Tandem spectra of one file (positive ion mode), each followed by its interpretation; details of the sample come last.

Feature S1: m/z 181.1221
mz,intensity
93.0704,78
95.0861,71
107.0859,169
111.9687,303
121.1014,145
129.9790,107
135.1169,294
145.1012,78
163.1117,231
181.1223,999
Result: Ion formula C11H17O2+; adduct and structure open. Elutes at 456 s.
Candidates for C11H16O2 [M+H]+, with the chance of each: Dihydroactinidiolide, CC1(C)CCCC2(C)OC(=O)C=C12, p=34%; other, p=66%
Peaks: 93.0704: C7H9+ (C4H8O2 lost); 95.0861: C7H11+ (C4H6O2 lost); 107.0859: C8H11+ (C3H6O2 lost); 121.1014: C9H13+ (C2H4O2 lost); 135.1169: C10H15+ (CH2O2 lost); 145.1012: C11H13+ (2 H2O lost); 163.1117: C11H15O+ (H2O lost); 181.1223: C11H17O2+ (precursor)

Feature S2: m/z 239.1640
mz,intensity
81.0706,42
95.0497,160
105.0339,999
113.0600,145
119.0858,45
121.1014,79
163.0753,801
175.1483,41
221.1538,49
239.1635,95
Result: C14H23O3+; most likely C14H22O3 as [M+H]+. No structure assigned. Elutes at 455 s.
Peaks: 81.0706: C6H9+; 95.0497: C6H7O+; 105.0339: C7H5O+; 113.0600: C6H9O2+; 119.0858: C9H11+; 121.1014: C9H13+; 175.1483: C13H19+ (CH2O2 + H2O lost); 221.1538: C14H21O2+ (H2O lost); 239.1635: C14H23O3+ (precursor)

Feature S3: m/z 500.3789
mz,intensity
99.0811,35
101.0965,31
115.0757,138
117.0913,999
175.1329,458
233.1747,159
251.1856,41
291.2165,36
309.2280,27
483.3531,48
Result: [M+NH4]+ of C24H50O9, probably PPG (8), CC(O)COC(C)COC(C)COC(C)COC(C)COC(C)COC(C)COC(C)CO. Elutes at 456 s.
Candidates for C24H50O9 [M+NH4]+, with the chance of each: PPG (8), CC(O)COC(C)COC(C)COC(C)COC(C)COC(C)COC(C)COC(C)CO, p=77%; OCCCOCCCOCCCOCCCOCCCOCCCOCCCOCCCO, p=5%; CC(O)COC(C)COC(C)COC(C)COCC(C)OCC(C)OCC(C)OCC(C)O, p=4%; other, p=14%
Peaks: 115.0757: C6H11O2+; 117.0913: C6H13O2+; 175.1329: C9H19O3+; 233.1747: C12H25O4+; 251.1856: C12H27O5+; 483.3531: C24H51O9+ (NH3 lost)

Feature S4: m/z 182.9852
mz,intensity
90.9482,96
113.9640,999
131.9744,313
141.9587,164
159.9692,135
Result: Reads as inorganic or metal-containing ion. Elutes at 441 s.

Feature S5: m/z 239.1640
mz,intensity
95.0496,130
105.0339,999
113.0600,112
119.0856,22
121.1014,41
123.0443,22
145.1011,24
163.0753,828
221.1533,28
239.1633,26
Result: C14H23O3+; most likely C14H22O3 as [M+H]+. No structure assigned. Elutes at 449 s.
Peaks: 95.0496: C6H7O+; 105.0339: C7H5O+; 113.0600: C6H9O2+; 121.1014: C9H13+; 239.1633: C14H23O3+ (precursor)

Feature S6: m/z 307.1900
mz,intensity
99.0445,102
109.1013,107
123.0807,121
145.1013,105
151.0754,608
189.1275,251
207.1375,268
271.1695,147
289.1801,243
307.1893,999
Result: Losses from the precursor: H2O to 289.1801, 2 H2O to 271.1695. Low-mass fragments fit 145.1013 C11H13+, 123.0807 C8H11O+, 109.1013 C8H13+, 99.0445 C5H7O2+. No confident formula. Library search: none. Elutes at 430 s.

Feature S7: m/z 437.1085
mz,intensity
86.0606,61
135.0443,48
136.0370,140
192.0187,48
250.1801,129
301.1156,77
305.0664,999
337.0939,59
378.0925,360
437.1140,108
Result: Losses from the precursor: C5H8O4 to 305.0664. Low-mass fragments fit 86.0606 C4H8NO+. No confident formula. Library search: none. Elutes at 422 s.

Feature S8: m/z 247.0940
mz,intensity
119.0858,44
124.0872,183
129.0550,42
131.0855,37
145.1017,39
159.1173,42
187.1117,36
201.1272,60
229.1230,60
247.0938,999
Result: C12H16NaO4+; most likely C12H16O4 as [M+Na]+. No structure assigned. Elutes at 432 s.
Peaks: 119.0858: C9H11+; 129.0550: C6H9O3+; 131.0855: C10H11+; 145.1017: C11H13+; 247.0938: C12H16NaO4+ (precursor)

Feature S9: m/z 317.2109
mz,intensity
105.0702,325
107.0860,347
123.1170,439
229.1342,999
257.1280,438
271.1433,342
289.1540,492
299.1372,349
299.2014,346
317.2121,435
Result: Ion formula C20H29O3+; adduct and structure open. Elutes at 449 s.
Peaks: 105.0702: C8H9+; 107.0860: C8H11+; 123.1170: C9H15+; 299.2014: C20H27O2+ (H2O lost); 317.2121: C20H29O3+ (precursor)

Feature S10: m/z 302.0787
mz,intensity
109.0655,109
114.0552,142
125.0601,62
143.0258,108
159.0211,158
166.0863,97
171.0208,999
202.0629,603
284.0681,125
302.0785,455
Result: Tentative composition C13H17ClNO5+. Elutes at 424 s.
Peaks: 109.0655: C7H9O+; 114.0552: C5H8NO2+; 125.0601: C7H9O2+; 143.0258: C7H8ClO+; 159.0211: C7H8ClO2+; 166.0863: C9H12NO2+; 171.0208: C8H8ClO2+; 202.0629: C9H13ClNO2+; 302.0785: C13H17ClNO5+ (precursor)

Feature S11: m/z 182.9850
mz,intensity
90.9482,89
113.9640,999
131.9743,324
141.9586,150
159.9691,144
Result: Reads as inorganic or metal-containing ion. Elutes at 447 s.

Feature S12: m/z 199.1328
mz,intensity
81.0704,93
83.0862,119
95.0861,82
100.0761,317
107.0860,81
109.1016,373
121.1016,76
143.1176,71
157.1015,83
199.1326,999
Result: C11H19O3+; most likely C11H18O3 as [M+H]+. No structure assigned. Elutes at 453 s.
Peaks: 81.0704: C6H9+; 83.0862: C6H11+; 95.0861: C7H11+; 107.0860: C8H11+ (C3H8O3 lost); 109.1016: C8H13+ (C3H6O3 lost); 121.1016: C9H13+ (C2H6O3 lost); 199.1326: C11H19O3+ (precursor)

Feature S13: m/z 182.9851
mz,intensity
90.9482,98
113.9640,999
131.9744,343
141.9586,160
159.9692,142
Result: Reads as inorganic or metal-containing ion. Elutes at 453 s.

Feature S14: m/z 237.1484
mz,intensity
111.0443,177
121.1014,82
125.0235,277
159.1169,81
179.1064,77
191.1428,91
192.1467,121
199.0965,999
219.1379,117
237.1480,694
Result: C14H21O3+; most likely C14H20O3 as [M+H]+. No structure assigned. Elutes at 428 s.

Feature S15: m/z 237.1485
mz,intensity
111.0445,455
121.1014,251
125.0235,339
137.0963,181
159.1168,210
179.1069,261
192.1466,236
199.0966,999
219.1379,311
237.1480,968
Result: Ion formula C14H21O3+; adduct and structure open. Elutes at 421 s.
Peaks: 111.0445: C6H7O2+; 121.1014: C9H13+; 125.0235: C6H5O3+; 137.0963: C9H13O+; 159.1168: C12H15+ (C2H6O3 lost); 179.1069: C11H15O2+ (C3H6O lost); 219.1379: C14H19O2+ (H2O lost); 237.1480: C14H21O3+ (precursor)

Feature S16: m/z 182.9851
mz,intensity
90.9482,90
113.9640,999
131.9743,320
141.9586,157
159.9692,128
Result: Reads as inorganic or metal-containing ion. Elutes at 435 s.

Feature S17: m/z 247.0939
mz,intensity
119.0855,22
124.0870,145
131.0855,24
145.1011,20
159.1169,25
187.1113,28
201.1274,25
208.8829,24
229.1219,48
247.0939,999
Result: C12H16NaO4+; most likely C12H16O4 as [M+Na]+. No structure assigned. Elutes at 444 s.
Peaks: 119.0855: C9H11+; 131.0855: C10H11+; 145.1011: C11H13+; 247.0939: C12H16NaO4+ (precursor)

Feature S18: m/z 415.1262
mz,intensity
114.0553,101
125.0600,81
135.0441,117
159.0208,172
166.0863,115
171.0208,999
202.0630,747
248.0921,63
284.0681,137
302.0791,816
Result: Low-mass fragments fit 125.0600 C7H9O2+, 114.0553 C5H8NO2+. No confident formula. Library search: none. Elutes at 425 s.

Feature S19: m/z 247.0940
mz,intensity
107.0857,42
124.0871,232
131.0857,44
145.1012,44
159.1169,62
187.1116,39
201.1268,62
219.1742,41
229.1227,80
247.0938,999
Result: C12H16NaO4+; most likely C12H16O4 as [M+Na]+. No structure assigned. Elutes at 450 s.
Peaks: 107.0857: C8H11+; 131.0857: C10H11+; 145.1012: C11H13+; 247.0938: C12H16NaO4+ (precursor)

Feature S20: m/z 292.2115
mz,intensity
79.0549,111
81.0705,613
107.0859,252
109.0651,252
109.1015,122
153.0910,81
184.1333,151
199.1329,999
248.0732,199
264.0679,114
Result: Tentative composition C14H30NO5+. Elutes at 459 s.
Peaks: 79.0549: C6H7+; 81.0705: C6H9+; 107.0859: C8H11+; 109.0651: C7H9O+; 109.1015: C8H13+; 153.0910: C9H13O2+; 199.1329: C11H19O3+ (C3H11NO2 lost)

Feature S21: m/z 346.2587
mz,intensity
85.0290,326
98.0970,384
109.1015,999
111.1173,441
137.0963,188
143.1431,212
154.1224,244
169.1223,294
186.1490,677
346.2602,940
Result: Tentative composition C18H36NO5+. Elutes at 454 s.
Peaks: 85.0290: C4H5O2+; 98.0970: C6H12N+; 109.1015: C8H13+; 111.1173: C8H15+; 137.0963: C9H13O+; 143.1431: C9H19O+; 154.1224: C9H16NO+; 169.1223: C10H17O2+; 186.1490: C10H20NO2+; 346.2602: C18H36NO5+ (precursor)

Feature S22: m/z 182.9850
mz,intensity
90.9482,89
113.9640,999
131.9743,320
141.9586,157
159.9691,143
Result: Reads as inorganic or metal-containing ion. Elutes at 423 s.

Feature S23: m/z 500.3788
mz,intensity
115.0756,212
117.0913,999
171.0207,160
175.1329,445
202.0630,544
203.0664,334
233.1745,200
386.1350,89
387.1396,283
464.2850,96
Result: [M+NH4]+ of C24H50O9; best candidate, uncertain: PPG (8), CC(O)COC(C)COC(C)COC(C)COC(C)COC(C)COC(C)COC(C)CO. Elutes at 469 s.
Candidates for C24H50O9 [M+NH4]+, with the chance of each: PPG (8), CC(O)COC(C)COC(C)COC(C)COC(C)COC(C)COC(C)COC(C)CO, p=55%; other, p=45%
Peaks: 115.0756: C6H11O2+; 117.0913: C6H13O2+; 175.1329: C9H19O3+; 233.1745: C12H25O4+

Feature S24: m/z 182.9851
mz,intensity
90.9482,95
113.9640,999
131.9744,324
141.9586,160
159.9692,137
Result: Reads as inorganic or metal-containing ion. Elutes at 429 s.

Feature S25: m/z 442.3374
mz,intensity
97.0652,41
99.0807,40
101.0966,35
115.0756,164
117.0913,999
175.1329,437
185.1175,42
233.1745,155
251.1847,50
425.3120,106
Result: [M+NH4]+ of C21H44O8, probably PPG (7), CC(O)COC(C)COC(C)COC(C)COC(C)COC(C)COC(C)CO. Likely class: Organooxygen compounds. Elutes at 429 s.
Candidates for C21H44O8 [M+NH4]+, with the chance of each: PPG (7), CC(O)COC(C)COC(C)COC(C)COC(C)COC(C)COC(C)CO, p=75%; CC(O)COCC(C)OCC(C)OCC(C)OCC(C)OCC(C)OCC(C)O, p=4%; other, p=21%
Peaks: 97.0652: C6H9O+; 115.0756: C6H11O2+; 117.0913: C6H13O2+; 175.1329: C9H19O3+; 185.1175: C10H17O3+; 233.1745: C12H25O4+; 425.3120: C21H45O8+ (NH3 lost)

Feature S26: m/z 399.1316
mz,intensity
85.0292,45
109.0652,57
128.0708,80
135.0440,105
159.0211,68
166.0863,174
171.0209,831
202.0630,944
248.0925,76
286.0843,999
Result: Low-mass fragments fit 128.0708 C6H10NO2+, 109.0652 C7H9O+. Candidate ion formulas, none certain: C18H24ClN2O6+, score 0.09. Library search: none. Elutes at 432 s.

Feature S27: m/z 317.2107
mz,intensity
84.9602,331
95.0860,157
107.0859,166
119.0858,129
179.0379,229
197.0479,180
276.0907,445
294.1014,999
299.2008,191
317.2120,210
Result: Ion formula C20H29O3+; adduct and structure open. Much of the strong signal is not assigned to this ion. Elutes at 462 s.

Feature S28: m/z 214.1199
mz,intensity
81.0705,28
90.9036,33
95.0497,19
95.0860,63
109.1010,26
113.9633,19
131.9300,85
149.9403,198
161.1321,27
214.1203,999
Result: Ion formula C12H17NNaO+; adduct and structure open. This ion alone may not settle the call. Elutes at 465 s.

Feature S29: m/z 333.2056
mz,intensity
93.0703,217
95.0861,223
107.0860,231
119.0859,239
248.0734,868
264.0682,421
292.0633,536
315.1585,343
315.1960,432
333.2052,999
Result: C20H29O4+; most likely C20H28O4 as [M+H]+. No structure assigned. Elutes at 467 s.
Peaks: 93.0703: C7H9+; 95.0861: C7H11+; 107.0860: C8H11+; 119.0859: C9H11+; 315.1960: C20H27O3+ (H2O lost); 333.2052: C20H29O4+ (precursor)

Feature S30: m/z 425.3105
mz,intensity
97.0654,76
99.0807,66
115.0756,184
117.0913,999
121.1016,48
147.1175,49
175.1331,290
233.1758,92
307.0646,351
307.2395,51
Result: [M+H]+ of C21H44O8; best candidate, uncertain: PPG (7), CC(O)COC(C)COC(C)COC(C)COC(C)COC(C)COC(C)CO. Elutes at 420 s.
Candidates for C21H44O8 [M+H]+, with the chance of each: PPG (7), CC(O)COC(C)COC(C)COC(C)COC(C)COC(C)COC(C)CO, p=65%; other, p=35%
Peaks: 97.0654: C6H9O+; 99.0807: C6H11O+; 115.0756: C6H11O2+; 117.0913: C6H13O2+; 121.1016: C9H13+; 147.1175: C11H15+; 175.1331: C9H19O3+; 233.1758: C12H25O4+

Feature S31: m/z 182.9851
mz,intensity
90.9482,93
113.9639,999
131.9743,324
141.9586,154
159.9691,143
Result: Reads as inorganic or metal-containing ion. Elutes at 459 s.

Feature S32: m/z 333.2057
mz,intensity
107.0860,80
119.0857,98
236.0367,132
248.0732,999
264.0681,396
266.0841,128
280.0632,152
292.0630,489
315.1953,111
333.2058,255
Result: C20H29O4+; most likely C20H28O4 as [M+H]+. No structure assigned. Much of the strong signal is not assigned to this ion. Elutes at 462 s.

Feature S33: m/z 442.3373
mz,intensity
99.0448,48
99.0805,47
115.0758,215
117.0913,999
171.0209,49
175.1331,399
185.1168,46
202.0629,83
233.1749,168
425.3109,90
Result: [M+NH4]+ of C21H44O8, probably PPG (7), CC(O)COC(C)COC(C)COC(C)COC(C)COC(C)COC(C)CO. Elutes at 435 s.
Candidates for C21H44O8 [M+NH4]+, with the chance of each: PPG (7), CC(O)COC(C)COC(C)COC(C)COC(C)COC(C)COC(C)CO, p=73%; CC(O)COCC(C)OCC(C)OCC(C)OCC(C)OCC(C)OCC(C)O, p=4%; other, p=23%
Peaks: 99.0448: C5H7O2+; 99.0805: C6H11O+; 115.0758: C6H11O2+; 117.0913: C6H13O2+; 175.1331: C9H19O3+; 185.1168: C10H17O3+; 233.1749: C12H25O4+; 425.3109: C21H45O8+ (NH3 lost)

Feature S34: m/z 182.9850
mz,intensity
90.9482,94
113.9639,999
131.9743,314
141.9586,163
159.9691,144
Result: Reads as inorganic or metal-containing ion. Elutes at 467 s.

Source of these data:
Source given for the study: environmental samples
Instrument: Q Exactive
Study design: Coastal seawater dissolved organic matter extracted by solid phase (PPL) from Hawaii sites was profiled by non-targeted LC-MS/MS. Samples come from two surveys (SMART and MBHUI) with blanks and QC runs.
Preparation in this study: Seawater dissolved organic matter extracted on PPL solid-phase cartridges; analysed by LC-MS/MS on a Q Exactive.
Extract: PPL solid phase extraction
Material: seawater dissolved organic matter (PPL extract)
Setting: coastal survey (MBHUI)
Dataset: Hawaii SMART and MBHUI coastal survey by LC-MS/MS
Keywords: DOM, Hawaii, Non-targeted LC-MS/MS
Repository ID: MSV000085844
